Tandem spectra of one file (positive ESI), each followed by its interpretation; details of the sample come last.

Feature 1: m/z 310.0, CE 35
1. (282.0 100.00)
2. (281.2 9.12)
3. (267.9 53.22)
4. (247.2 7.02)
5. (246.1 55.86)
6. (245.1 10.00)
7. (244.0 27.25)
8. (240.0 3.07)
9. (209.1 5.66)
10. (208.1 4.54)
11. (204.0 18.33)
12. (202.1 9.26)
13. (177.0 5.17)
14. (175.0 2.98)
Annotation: Reads as metal adduct ion. Confidence 0.61. Observed at 19 s.

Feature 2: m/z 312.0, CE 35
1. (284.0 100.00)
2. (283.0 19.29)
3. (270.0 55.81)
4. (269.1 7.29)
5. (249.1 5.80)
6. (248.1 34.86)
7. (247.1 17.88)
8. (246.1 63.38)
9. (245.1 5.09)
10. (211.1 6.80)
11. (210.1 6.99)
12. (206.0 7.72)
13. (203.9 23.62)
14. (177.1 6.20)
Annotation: Reads as inorganic or metal-containing ion. A better scan would help confirm this. Confidence 0.78. Observed at 38 s.

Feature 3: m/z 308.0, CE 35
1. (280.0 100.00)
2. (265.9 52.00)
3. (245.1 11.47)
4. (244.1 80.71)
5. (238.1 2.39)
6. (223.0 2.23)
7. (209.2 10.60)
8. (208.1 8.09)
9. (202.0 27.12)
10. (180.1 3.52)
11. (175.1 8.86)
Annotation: Reads as inorganic or metal-containing ion. A better scan would help confirm this. Confidence 0.78. Observed at 39 s.

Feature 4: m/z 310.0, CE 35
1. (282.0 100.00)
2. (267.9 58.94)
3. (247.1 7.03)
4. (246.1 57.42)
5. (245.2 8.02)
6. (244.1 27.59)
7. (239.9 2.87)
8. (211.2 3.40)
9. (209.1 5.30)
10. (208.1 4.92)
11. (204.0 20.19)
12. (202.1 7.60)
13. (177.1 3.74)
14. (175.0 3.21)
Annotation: Reads as inorganic or metal-containing ion. A better scan would help confirm this. Confidence 0.78. Observed at 39 s.

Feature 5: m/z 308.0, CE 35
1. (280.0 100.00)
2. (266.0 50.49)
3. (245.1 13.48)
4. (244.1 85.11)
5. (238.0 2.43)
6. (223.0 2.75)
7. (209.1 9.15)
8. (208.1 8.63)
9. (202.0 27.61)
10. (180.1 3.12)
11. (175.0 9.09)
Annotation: Reads as inorganic or metal-containing ion. A better scan would help confirm this. Confidence 0.78. Observed at 68 s.

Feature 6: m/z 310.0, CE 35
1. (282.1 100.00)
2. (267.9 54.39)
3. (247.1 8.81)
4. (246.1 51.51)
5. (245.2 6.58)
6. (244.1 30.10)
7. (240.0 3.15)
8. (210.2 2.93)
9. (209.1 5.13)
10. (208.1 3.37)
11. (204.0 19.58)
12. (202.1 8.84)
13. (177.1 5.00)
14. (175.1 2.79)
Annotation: Reads as inorganic or metal-containing ion. A better scan would help confirm this. Confidence 0.78. Observed at 69 s.

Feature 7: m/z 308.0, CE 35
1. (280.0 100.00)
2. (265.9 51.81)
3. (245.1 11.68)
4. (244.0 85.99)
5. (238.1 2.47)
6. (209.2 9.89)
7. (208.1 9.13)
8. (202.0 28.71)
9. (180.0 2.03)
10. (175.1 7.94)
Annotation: Reads as inorganic or metal-containing ion. A better scan would help confirm this. Confidence 0.78. Observed at 110 s.

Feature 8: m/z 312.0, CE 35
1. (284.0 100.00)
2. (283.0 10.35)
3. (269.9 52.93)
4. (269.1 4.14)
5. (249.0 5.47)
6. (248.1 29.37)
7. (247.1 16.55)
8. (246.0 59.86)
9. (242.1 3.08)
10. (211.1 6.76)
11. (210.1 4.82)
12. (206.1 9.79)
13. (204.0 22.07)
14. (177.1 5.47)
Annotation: Reads as inorganic or metal-containing ion. A better scan would help confirm this. Confidence 0.78. Observed at 123 s.

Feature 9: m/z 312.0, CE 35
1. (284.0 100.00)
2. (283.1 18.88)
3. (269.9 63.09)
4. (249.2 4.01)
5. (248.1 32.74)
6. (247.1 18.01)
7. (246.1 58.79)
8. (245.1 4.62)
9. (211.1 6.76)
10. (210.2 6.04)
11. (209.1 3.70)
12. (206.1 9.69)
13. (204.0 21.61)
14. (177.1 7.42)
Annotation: Reads as inorganic or metal-containing ion. A better scan would help confirm this. Confidence 0.78. Observed at 143 s.

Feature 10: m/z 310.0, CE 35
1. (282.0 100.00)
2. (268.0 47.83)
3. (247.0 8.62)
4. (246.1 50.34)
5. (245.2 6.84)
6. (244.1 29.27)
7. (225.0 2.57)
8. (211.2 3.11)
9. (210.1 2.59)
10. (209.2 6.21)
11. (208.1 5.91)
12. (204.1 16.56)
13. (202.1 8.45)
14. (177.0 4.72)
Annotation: Reads as inorganic or metal-containing ion. A better scan would help confirm this. Confidence 0.78. Observed at 149 s.

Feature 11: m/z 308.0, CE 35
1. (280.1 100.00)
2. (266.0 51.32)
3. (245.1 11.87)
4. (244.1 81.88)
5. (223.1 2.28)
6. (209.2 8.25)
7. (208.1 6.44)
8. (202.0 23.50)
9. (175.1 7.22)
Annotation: Reads as inorganic or metal-containing ion. A better scan would help confirm this. Confidence 0.78. Observed at 174 s.

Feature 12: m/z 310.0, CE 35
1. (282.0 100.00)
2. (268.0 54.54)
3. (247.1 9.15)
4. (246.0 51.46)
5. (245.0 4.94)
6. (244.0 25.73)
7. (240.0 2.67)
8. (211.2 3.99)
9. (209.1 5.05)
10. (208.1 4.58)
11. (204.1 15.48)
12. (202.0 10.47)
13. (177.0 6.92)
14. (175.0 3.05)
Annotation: Reads as inorganic or metal-containing ion. A better scan would help confirm this. Confidence 0.78. Observed at 174 s.

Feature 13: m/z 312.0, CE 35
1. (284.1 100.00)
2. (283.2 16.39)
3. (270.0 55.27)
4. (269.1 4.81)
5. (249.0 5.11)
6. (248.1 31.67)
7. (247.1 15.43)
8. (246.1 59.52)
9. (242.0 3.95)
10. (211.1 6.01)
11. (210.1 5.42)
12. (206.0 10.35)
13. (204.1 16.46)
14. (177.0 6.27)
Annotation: Reads as inorganic or metal-containing ion. A better scan would help confirm this. Confidence 0.78. Observed at 179 s.

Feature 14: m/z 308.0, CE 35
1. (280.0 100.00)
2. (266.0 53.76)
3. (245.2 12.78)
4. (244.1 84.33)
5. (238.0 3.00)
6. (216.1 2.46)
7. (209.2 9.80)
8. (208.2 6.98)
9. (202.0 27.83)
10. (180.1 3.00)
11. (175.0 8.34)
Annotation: Reads as inorganic or metal-containing ion. Confidence 0.80. Observed at 200 s.

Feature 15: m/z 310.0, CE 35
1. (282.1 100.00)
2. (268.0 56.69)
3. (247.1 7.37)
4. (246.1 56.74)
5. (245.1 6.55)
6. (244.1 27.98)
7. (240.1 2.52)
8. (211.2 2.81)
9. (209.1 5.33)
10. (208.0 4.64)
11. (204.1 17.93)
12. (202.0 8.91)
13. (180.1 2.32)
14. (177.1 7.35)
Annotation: Reads as inorganic or metal-containing ion. A better scan would help confirm this. Confidence 0.78. Observed at 201 s.

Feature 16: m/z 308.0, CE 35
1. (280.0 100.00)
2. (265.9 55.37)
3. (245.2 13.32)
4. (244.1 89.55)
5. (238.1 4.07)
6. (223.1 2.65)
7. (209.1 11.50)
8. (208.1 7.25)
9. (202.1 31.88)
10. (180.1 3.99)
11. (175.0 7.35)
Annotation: Reads as inorganic or metal-containing ion. A better scan would help confirm this. Confidence 0.78. Observed at 239 s.

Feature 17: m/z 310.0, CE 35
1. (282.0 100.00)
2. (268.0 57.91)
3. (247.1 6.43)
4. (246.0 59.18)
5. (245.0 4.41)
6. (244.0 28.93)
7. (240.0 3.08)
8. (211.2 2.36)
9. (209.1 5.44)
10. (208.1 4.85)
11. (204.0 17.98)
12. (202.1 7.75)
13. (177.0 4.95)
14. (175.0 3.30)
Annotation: Reads as inorganic or metal-containing ion. A better scan would help confirm this. Confidence 0.78. Observed at 239 s.

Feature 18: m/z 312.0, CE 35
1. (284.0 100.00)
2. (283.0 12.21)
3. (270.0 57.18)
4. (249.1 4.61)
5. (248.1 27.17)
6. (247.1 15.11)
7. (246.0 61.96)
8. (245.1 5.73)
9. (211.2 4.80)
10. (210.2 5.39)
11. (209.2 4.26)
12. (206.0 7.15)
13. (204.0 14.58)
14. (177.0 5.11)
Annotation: Reads as metal adduct ion. A better scan would help confirm this. Confidence 0.69. Observed at 247 s.

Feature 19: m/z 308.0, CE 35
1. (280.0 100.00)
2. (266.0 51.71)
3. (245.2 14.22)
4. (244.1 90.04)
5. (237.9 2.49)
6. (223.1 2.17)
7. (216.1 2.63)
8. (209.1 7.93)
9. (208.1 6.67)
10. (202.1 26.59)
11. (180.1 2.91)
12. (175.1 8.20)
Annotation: Reads as inorganic or metal-containing ion. A better scan would help confirm this. Confidence 0.78. Observed at 269 s.

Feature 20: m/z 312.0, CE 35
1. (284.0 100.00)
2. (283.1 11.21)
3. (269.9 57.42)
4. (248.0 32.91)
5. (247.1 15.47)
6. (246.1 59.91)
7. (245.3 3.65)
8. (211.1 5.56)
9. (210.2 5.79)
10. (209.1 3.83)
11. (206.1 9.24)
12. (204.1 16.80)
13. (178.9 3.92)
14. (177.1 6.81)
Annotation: Reads as inorganic or metal-containing ion. A better scan would help confirm this. Confidence 0.78. Observed at 292 s.

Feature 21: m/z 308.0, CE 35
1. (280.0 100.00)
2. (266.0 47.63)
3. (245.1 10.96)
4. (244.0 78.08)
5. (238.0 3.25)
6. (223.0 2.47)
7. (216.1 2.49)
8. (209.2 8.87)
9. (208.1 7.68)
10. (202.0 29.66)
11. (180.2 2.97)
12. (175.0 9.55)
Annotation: Reads as inorganic or metal-containing ion. A better scan would help confirm this. Confidence 0.78. Observed at 293 s.

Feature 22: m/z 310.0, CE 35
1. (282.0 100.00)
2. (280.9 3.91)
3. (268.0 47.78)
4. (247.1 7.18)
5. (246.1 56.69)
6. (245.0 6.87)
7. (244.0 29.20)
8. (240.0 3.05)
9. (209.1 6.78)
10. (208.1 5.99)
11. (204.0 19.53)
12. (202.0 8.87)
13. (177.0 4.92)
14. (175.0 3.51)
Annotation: Reads as inorganic or metal-containing ion. A better scan would help confirm this. Confidence 0.78. Observed at 293 s.

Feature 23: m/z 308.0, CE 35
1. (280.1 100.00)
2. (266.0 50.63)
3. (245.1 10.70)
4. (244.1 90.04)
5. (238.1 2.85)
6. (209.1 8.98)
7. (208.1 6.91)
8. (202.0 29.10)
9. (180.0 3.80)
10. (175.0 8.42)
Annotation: Reads as inorganic or metal-containing ion. A better scan would help confirm this. Confidence 0.78. Observed at 336 s.

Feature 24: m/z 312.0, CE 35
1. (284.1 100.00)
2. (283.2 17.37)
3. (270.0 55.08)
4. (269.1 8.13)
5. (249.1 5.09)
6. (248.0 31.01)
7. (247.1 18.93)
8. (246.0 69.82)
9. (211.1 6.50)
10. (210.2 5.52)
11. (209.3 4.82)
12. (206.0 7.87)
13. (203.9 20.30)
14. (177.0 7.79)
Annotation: Reads as inorganic or metal-containing ion. A better scan would help confirm this. Confidence 0.78. Observed at 355 s.

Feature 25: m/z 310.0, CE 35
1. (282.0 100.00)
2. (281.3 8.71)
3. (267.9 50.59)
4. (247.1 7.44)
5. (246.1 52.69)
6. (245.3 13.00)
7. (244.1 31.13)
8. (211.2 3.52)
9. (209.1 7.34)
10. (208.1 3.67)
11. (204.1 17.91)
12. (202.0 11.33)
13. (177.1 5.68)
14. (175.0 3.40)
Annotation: Reads as inorganic or metal-containing ion. A better scan would help confirm this. Confidence 0.78. Observed at 356 s.

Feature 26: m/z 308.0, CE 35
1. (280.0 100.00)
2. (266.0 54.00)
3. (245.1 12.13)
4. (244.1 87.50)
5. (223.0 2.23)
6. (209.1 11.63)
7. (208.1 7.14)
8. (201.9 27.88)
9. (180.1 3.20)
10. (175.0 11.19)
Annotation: Reads as inorganic or metal-containing ion. A better scan would help confirm this. Confidence 0.78. Observed at 359 s.

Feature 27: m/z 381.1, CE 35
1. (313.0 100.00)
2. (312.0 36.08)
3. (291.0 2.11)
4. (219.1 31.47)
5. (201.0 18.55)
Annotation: Reads as inorganic or metal-containing ion. A better scan would help confirm this. Confidence 0.78. Observed at 394 s.

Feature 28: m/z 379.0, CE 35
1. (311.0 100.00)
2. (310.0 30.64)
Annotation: Reads as inorganic or metal-containing ion. A better scan would help confirm this. Confidence 0.78. Observed at 425 s.

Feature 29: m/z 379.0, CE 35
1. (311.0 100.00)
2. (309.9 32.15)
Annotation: Reads as inorganic or metal-containing ion. A better scan would help confirm this. Confidence 0.78. Observed at 426 s.

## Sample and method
Study organism: Brassica oleracea var. capitata
Mass spectrometer: LTQ-FT (Thermo Fisher Scientific)
Run details: cultivar: Kinkei201gou; tissue: leaf; organism: Brassica oleracea var. capitata
Study: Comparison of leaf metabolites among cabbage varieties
